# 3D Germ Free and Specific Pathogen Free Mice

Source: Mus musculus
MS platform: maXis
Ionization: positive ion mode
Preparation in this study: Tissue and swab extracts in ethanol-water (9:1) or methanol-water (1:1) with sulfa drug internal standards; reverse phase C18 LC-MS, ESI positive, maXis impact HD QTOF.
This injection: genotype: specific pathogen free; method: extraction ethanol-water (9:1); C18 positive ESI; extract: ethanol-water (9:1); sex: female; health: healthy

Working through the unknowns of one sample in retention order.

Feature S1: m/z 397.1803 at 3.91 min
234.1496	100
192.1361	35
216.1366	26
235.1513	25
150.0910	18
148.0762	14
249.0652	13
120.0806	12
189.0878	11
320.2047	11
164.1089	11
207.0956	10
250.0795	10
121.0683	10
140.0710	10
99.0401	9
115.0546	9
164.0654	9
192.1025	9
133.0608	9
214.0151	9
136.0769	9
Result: Fragments with one fitting formula: 140.0710 C7H10NO2+, 120.0806 C8H10N+, 115.0546 C9H7+.

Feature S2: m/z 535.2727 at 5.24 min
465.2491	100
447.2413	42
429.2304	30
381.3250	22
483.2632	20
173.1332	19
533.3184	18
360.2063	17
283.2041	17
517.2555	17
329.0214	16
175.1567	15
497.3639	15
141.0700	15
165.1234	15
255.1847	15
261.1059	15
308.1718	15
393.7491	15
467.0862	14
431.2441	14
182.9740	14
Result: Fragments with one fitting formula: 173.1332 C13H17+, 165.1234 C6H17N2O3+, 141.0700 C11H9+.

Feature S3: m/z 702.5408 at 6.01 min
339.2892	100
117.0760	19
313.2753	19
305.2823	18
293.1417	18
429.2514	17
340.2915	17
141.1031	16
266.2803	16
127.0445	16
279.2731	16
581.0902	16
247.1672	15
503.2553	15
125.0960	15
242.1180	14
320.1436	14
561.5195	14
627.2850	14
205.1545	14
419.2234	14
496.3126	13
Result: C39H77NO7P+; most likely C39H73O7P as [M+NH4]+. No structure assigned.

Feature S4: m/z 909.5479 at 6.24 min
437.1924	100
438.1956	23
283.0179	18	C6H13NaO9P+
116.0716	12
909.5537	9
223.0980	7
594.8956	7
655.3232	6
365.1280	6
436.1809	6
436.1228	6
440.2673	6
594.3285	6
393.2724	5
355.2740	5
437.2752	5	C21H41O9+
208.0519	5
484.3507	5
677.9875	5
791.0110	5
104.1062	5
477.2764	5
Result: Tentative composition C47H83NaO13P+. Estimated probability 0.58.

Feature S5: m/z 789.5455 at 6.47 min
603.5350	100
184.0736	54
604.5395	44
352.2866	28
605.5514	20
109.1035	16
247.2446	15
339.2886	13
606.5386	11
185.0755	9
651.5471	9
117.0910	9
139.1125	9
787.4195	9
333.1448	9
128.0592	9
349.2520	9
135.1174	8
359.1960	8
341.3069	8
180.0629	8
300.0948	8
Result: Fragments with one fitting formula: 139.1125 C9H15O+, 135.1174 C10H15+.

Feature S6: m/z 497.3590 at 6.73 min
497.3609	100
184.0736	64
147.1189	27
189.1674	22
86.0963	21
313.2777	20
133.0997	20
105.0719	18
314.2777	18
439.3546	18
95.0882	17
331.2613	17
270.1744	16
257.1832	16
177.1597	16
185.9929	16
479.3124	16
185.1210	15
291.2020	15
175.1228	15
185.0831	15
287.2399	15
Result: Fragments with one fitting formula: 86.0963 C5H12N+.

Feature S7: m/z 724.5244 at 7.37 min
339.2896	100	C21H39O3+
390.2740	20	C24H38O4+•
274.0972	13
179.0348	11	C9H7O4+
292.2954	10
682.4929	9
681.4645	9
95.0823	8
587.5389	8	C39H71O3+
264.2724	8
153.1345	8
325.3148	8
583.5036	8
166.8189	8
121.1021	8	C9H13+
265.2792	8
266.2837	8	C18H36N+
184.0811	7
212.0970	7
54.0855	7
155.0122	7
266.0828	7	C16H12NO3+
Result: Tentative composition C41H75NO7P+. Class: Glycerophospholipids. Estimated probability 0.63.

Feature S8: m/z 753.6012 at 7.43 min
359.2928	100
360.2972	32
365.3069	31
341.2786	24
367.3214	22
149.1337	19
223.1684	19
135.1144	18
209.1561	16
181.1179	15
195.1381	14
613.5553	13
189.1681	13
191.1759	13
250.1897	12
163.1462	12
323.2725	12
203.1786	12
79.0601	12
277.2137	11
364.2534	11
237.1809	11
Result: Ion formula C48H81O6+; adduct and structure open.
